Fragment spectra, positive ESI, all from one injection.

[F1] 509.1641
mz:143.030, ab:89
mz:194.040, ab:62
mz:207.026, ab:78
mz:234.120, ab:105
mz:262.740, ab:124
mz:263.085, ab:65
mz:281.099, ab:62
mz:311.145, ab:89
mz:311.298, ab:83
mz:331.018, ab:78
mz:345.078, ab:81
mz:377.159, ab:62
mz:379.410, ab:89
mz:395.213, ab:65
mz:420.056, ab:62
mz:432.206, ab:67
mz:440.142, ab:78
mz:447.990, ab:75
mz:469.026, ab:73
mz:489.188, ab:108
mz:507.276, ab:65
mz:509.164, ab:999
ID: Ion formula probably C22H30NaO12+. This scan alone may not settle the call. Elutes at 144 s.

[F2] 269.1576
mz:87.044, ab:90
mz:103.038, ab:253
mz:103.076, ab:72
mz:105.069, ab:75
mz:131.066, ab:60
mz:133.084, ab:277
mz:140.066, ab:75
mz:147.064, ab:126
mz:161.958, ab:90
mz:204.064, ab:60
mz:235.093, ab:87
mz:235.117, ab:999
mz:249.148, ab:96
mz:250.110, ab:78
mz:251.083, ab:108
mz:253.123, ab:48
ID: By mass alone: 105.069 C8H9+, 103.076 C5H11O2+, 87.044 C4H7O2+. Formula: undetermined. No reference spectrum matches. Elutes at 122 s.

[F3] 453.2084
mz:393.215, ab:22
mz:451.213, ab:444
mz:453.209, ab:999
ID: Ion formula probably C24H31F2O6+. This scan alone may not settle the call. Elutes at 162 s.

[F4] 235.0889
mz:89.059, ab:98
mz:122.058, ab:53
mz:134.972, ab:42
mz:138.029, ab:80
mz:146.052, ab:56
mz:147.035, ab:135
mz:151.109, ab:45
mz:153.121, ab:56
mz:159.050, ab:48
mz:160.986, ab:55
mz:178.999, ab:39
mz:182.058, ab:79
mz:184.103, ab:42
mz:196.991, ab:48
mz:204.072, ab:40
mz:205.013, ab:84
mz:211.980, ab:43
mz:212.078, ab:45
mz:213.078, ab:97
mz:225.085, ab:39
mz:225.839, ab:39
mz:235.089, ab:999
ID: By mass alone: 138.029 C5H4N3O2+. Formula: undetermined. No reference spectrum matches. Elutes at 163 s.

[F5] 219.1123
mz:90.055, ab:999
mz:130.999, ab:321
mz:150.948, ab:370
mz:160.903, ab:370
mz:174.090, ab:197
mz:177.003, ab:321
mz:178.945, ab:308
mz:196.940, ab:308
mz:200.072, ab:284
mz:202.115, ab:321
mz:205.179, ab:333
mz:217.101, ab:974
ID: Ion C12H15N2O2+, likely [M+H]+ of C12H14N2O2; structure open. Elutes at 86 s.

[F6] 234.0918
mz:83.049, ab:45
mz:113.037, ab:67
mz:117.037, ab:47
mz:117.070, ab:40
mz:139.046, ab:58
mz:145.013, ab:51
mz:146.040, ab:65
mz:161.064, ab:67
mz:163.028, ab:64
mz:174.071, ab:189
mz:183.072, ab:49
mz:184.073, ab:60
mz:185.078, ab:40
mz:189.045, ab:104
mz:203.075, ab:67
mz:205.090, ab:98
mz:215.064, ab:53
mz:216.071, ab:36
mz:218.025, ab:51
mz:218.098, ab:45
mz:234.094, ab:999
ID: Mass differences fit C2H4O2 to 174.071. Formula: undetermined. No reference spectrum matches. Elutes at 165 s.

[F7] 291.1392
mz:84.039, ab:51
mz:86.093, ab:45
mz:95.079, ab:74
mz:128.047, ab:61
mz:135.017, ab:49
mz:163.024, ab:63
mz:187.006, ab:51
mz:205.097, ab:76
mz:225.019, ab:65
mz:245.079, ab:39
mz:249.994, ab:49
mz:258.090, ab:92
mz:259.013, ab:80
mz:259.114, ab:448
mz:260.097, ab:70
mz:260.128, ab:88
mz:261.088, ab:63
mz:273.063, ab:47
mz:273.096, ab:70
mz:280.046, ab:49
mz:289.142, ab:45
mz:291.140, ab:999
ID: Mass differences fit CH5N to 260.097, CH4O to 259.114. Formula: undetermined. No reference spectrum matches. Elutes at 134 s.

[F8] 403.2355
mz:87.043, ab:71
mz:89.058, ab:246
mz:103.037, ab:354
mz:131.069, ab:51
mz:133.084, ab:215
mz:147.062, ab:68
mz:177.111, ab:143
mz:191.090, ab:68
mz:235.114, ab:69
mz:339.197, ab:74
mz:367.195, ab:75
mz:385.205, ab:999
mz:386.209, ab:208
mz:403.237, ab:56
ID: Probably not a sample metabolite as such: magnesium adduct ion, MgC14H36N4O6Na+. (p = 0.73). Elutes at 158 s.

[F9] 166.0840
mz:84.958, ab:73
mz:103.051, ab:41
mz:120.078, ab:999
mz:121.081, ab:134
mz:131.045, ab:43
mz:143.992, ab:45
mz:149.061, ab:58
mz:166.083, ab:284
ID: Mass differences fit CH2O2 to 120.078. Formula candidates: C7H13NNaO2+ 0.09. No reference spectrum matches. Elutes at 48 s.

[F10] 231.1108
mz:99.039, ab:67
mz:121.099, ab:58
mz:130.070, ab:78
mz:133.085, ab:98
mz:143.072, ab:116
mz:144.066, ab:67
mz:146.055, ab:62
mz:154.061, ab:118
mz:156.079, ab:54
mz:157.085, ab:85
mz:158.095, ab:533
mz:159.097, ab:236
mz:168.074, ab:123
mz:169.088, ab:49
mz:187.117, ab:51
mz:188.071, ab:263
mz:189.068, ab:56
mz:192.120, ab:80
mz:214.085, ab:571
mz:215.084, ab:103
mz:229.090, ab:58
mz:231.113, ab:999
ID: Mass differences fit NH3 to 214.085. By mass alone: 144.066 C6H10NO3+. Formula: undetermined. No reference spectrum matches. Elutes at 143 s.

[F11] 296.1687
mz:87.042, ab:237
mz:89.046, ab:153
mz:89.058, ab:232
mz:96.066, ab:98
mz:103.039, ab:330, ann:C4H7O3+
mz:103.075, ab:116, ann:C5H11O2+
mz:131.068, ab:180
mz:147.063, ab:443
mz:165.114, ab:162, ann:C10H15NO+•
mz:191.089, ab:229
mz:207.120, ab:125
mz:212.956, ab:127
mz:233.066, ab:90
mz:239.110, ab:122
mz:251.149, ab:695, ann:C11H23O6+ loss of CH3NO
mz:252.146, ab:119
mz:278.121, ab:107
mz:279.143, ab:999, ann:C12H23O7+ loss of NH3
mz:280.144, ab:243
mz:294.150, ab:104
mz:294.220, ab:90
mz:296.168, ab:953, ann:C12H26NO7+ precursor
ID: Ion formula probably C12H26NO7+. This scan alone may not settle the call. (p = 0.62). Elutes at 154 s.
Chance of each structure for C12H22O7 [M+NH4]+: 1,4,7,10,13,16-hexaoxacyclooctadecan-2-one, O=C1COCCOCCOCCOCCOCCO1 0.34; something else 0.66

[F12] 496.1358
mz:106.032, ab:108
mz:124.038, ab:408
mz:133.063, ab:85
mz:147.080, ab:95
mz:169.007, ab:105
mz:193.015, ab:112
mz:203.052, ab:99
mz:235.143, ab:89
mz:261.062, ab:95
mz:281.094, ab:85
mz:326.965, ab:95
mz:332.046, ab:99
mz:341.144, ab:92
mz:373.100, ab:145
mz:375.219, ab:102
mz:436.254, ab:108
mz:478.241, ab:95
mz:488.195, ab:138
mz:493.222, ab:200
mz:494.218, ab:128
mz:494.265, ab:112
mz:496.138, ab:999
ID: Formula: undetermined. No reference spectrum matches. Elutes at 154 s.

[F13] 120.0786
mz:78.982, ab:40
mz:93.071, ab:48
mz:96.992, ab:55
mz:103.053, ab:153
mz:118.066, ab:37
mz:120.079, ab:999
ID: Mass differences fit NH3 to 103.053. Formula: undetermined. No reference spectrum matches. Elutes at 49 s.

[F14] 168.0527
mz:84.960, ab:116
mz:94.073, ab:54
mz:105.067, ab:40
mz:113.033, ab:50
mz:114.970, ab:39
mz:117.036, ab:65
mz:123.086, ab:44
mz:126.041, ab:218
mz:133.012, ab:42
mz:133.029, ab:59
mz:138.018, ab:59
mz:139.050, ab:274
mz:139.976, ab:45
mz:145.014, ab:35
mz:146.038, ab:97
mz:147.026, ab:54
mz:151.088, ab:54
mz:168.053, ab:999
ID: Mass differences fit C2H2O to 126.041. By mass alone: 139.050 C6H7N2O2+. Formula: undetermined. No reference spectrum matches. Elutes at 141 s.

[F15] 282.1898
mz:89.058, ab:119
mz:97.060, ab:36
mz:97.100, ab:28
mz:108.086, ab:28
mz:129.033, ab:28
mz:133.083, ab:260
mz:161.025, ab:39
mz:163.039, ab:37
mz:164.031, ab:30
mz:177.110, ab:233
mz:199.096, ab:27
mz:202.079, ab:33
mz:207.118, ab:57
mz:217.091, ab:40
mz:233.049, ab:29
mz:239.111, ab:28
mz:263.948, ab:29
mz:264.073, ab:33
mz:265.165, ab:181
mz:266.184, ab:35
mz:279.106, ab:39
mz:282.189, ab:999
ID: Ion formula probably C12H28NO6+. This scan alone may not settle the call. Elutes at 153 s.

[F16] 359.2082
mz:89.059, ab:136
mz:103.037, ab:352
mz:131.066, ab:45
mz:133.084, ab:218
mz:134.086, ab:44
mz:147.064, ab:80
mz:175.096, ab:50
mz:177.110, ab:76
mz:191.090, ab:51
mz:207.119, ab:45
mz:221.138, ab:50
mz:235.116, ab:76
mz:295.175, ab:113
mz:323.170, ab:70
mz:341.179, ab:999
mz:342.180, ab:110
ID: Probably not a sample metabolite as such: magnesium adduct ion, MgC17H35O4S+. (p = 0.81). Elutes at 152 s.

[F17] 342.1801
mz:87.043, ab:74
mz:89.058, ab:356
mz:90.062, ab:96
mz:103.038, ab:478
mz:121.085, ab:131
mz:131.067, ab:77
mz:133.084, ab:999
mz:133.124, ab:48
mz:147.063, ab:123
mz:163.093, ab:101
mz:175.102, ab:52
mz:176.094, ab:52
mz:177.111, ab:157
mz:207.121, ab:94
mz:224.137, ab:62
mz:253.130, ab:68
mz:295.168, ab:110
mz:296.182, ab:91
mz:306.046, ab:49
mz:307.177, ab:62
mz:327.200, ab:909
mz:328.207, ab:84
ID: Probably not a sample metabolite as such: magnesium adduct ion, MgC18H28N3S+. (p = 0.64). Elutes at 152 s.

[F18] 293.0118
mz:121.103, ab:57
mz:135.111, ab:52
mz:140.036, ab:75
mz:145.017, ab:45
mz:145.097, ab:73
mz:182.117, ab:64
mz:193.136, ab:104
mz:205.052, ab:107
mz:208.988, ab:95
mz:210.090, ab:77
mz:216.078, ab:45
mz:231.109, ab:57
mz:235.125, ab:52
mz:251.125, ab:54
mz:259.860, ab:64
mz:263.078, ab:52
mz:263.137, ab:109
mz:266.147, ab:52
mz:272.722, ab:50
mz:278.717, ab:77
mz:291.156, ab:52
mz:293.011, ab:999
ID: The ion is C9H10N4NaO2S2+. Another ion of the same compound would help confirm this. Elutes at 159 s.

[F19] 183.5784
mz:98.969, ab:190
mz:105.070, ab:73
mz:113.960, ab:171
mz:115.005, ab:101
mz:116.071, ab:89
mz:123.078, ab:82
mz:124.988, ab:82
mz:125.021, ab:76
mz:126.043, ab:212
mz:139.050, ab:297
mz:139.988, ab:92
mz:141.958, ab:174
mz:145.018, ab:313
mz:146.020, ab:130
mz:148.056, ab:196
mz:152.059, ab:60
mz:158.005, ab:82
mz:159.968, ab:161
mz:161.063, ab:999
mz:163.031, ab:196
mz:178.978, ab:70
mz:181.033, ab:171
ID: Formula: undetermined. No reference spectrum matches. Elutes at 148 s.

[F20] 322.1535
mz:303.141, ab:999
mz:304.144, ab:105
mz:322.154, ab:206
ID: Ion formula probably C19H20N3O2+. This scan alone may not settle the call. Elutes at 131 s.

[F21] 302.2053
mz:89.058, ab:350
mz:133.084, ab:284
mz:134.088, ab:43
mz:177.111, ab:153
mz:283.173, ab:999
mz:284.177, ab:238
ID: Probably not a sample metabolite as such: magnesium adduct ion, MgC16H31O2Na+. (p = 0.53). Elutes at 140 s.

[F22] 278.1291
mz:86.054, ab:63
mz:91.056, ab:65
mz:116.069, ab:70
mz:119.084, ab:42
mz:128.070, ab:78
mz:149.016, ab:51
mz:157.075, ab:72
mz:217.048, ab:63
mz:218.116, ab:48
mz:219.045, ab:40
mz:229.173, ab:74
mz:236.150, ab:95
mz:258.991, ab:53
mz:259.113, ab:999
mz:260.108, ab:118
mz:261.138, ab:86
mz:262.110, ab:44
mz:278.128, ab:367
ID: By mass alone: 157.075 C10H9N2+. Formula candidates: C15H21NO2P+ 0.29. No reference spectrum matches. Elutes at 117 s.

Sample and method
Sample origin: Homo sapiens
Mass spectrometer: maXis
Study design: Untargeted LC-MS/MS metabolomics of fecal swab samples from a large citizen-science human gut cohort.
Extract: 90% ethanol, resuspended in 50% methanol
Material: feces
Clinical group: healthy
Dataset: AmericanGut3K dataset
